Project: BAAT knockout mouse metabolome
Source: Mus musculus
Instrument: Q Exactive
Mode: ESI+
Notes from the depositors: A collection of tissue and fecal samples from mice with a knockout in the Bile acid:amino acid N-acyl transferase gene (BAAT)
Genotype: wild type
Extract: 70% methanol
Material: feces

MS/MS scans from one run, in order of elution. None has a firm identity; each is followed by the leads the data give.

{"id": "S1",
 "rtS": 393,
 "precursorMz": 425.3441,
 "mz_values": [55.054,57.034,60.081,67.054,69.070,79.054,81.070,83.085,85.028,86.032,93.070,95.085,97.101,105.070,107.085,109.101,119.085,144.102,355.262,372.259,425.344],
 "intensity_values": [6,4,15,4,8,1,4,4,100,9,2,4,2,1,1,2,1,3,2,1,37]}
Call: Tentative composition C25H46NO4+. What was isolated is the M+1 isotope of that ion.

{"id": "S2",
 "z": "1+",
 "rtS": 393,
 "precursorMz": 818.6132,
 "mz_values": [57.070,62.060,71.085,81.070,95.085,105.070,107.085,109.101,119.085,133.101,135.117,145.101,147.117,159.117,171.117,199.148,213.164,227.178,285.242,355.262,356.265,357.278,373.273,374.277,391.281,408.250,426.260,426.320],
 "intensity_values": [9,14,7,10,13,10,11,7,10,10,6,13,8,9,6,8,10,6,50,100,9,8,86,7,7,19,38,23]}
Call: Small ions: 171.117 C13H15+, 159.117 C12H15+, 147.117 C11H15+, 145.101 C11H13+, 135.117 C10H15+, 133.101 C10H13+, 119.085 C9H11+, 109.101 C8H13+, 107.085 C8H11+, 105.070 C8H9+, 95.085 C7H11+, 81.070 C6H9+, 71.085 C5H11+, 62.060 C2H8NO+, 57.070 C4H9+. No formula scored well. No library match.

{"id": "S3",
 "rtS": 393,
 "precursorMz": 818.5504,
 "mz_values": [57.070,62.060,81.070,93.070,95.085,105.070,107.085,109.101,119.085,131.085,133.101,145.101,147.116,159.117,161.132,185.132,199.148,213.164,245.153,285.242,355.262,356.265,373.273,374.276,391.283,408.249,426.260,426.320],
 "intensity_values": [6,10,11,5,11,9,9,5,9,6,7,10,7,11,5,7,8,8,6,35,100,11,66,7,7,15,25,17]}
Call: Tentative composition C48H77NNaO8+. Another ion of the same compound would help confirm this.
Fragment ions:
m/z 57.070 C4H9+
m/z 62.060 C2H8NO+
m/z 81.070 C6H9+
m/z 93.070 C7H9+
m/z 95.085 C7H11+
m/z 105.070 C8H9+
m/z 107.085 C8H11+
m/z 109.101 C8H13+
m/z 119.085 C9H11+
m/z 131.085 C10H11+
m/z 133.101 C10H13+
m/z 145.101 C11H13+
m/z 147.116 C11H15+
m/z 159.117 C12H15+
m/z 161.132 C12H17+
m/z 185.132 C14H17+
m/z 199.148 C15H19+
m/z 213.164 C16H21+
m/z 245.153 C16H21O2+
m/z 285.242 C17H33O3+
m/z 355.262 C24H35O2+
m/z 373.273 C24H37O3+
m/z 391.283 C24H39O4+
m/z 408.249 C24H35NNaO3+
m/z 426.260 C24H37NNaO4+
m/z 426.320 C24H44NO5+

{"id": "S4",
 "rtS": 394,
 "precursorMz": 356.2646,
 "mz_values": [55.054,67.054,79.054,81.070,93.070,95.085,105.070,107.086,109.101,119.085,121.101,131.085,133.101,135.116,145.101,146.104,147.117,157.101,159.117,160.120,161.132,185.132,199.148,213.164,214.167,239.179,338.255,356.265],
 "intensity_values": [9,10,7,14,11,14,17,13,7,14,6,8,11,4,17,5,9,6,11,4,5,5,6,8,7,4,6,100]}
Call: Ion formula C24H35O2+; adduct and structure open. What was isolated is the M+1 isotope of that ion.

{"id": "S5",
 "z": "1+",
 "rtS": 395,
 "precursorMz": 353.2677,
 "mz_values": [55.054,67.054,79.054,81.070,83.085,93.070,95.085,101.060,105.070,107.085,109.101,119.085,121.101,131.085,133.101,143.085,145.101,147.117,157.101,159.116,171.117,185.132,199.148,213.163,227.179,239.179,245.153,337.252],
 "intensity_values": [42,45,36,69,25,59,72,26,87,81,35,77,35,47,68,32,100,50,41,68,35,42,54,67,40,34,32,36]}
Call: Ion C21H37O4+, likely [M+H]+ of C21H36O4; structure open.
Structure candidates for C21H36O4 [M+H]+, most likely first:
CC12CCC(O)CC1CC(O)C1C2CC(O)C2(C)C(CCO)CCC12 6%
CC(O)C1(O)CCC2C3CCC4CC(O)CCC4(C)C3C(O)CC21C 6%
CC(O)C1C(O)CC2C3CCC4CC(O)CCC4(C)C3CC(O)C21C 4%
CC(O)C1(O)CCC2C3CC(O)C4CC(O)CCC4(C)C3CCC21C 4%
other 80%
Fragment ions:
m/z 55.054 C4H7+
m/z 67.054 C5H7+
m/z 79.054 C6H7+
m/z 81.070 C6H9+
m/z 83.085 C6H11+
m/z 93.070 C7H9+
m/z 95.085 C7H11+
m/z 101.060 C5H9O2+
m/z 105.070 C8H9+
m/z 107.085 C8H11+
m/z 109.101 C8H13+
m/z 119.085 C9H11+
m/z 121.101 C9H13+
m/z 131.085 C10H11+
m/z 133.101 C10H13+
m/z 143.085 C11H11+
m/z 145.101 C11H13+
m/z 147.117 C11H15+
m/z 157.101 C12H13+
m/z 159.116 C12H15+
m/z 171.117 C13H15+
m/z 185.132 C14H17+
m/z 239.179 C18H23+

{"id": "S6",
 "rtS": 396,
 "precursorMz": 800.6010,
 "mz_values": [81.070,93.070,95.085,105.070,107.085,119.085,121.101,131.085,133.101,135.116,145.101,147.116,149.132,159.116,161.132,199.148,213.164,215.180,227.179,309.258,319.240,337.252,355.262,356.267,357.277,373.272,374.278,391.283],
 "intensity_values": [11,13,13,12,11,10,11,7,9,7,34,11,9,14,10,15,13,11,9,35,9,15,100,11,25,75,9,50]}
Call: Small ions: 161.132 C12H17+, 159.116 C12H15+, 149.132 C11H17+, 147.116 C11H15+, 145.101 C11H13+, 135.116 C10H15+, 133.101 C10H13+, 131.085 C10H11+, 121.101 C9H13+, 119.085 C9H11+, 107.085 C8H11+, 105.070 C8H9+, 95.085 C7H11+, 93.070 C7H9+, 81.070 C6H9+. No formula scored well. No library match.

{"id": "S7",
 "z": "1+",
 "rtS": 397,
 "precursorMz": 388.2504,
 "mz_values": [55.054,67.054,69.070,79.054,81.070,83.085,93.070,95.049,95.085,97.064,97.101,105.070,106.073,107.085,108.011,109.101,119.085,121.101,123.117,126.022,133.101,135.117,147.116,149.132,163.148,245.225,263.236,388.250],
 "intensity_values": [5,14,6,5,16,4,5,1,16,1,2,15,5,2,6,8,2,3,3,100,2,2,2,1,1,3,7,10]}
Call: Probably FA 18:2 amide of taurine, C20H37NO4S, as [M+H]+.
Fragment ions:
m/z 55.054 C4H7+
m/z 67.054 C5H7+
m/z 69.070 C5H9+
m/z 79.054 C6H7+
m/z 81.070 C6H9+
m/z 93.070 C7H9+
m/z 95.085 C7H11+
m/z 105.070 C8H9+
m/z 108.011 C2H6NO2S+
m/z 109.101 C8H13+
m/z 126.022 C2H8NO3S+
m/z 263.236 C18H31O+
m/z 388.250 C20H38NO4S+ (precursor)

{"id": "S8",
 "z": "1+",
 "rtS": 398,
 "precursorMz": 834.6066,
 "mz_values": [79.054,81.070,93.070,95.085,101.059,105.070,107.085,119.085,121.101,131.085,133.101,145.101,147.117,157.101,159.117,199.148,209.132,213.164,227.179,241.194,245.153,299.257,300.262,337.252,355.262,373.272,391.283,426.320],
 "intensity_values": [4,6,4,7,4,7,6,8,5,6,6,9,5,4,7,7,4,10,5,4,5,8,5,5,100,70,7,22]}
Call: Tentatively cholic acid, CC(CCC(=O)O)C1CCC2C3C(O)CC4CC(O)CCC4(C)C3CC(O)C12C (C24H40O5, [2M+NH4]+). Class: Steroids and steroid derivatives. Another ion of the same compound would help confirm this.
Fragment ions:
m/z 79.054 C6H7+
m/z 81.070 C6H9+
m/z 93.070 C7H9+
m/z 95.085 C7H11+
m/z 105.070 C8H9+
m/z 107.085 C8H11+
m/z 119.085 C9H11+
m/z 121.101 C9H13+
m/z 131.085 C10H11+
m/z 133.101 C10H13+
m/z 145.101 C11H13+
m/z 147.117 C11H15+
m/z 159.117 C12H15+
m/z 199.148 C15H19+
m/z 213.164 C16H21+
m/z 227.179 C17H23+
m/z 245.153 C16H21O2+
m/z 299.257 C18H35O3+
m/z 337.252 C24H33O+
m/z 355.262 C24H35O2+
m/z 373.272 C24H37O3+
m/z 391.283 C24H39O4+
m/z 426.320 C24H44NO5+
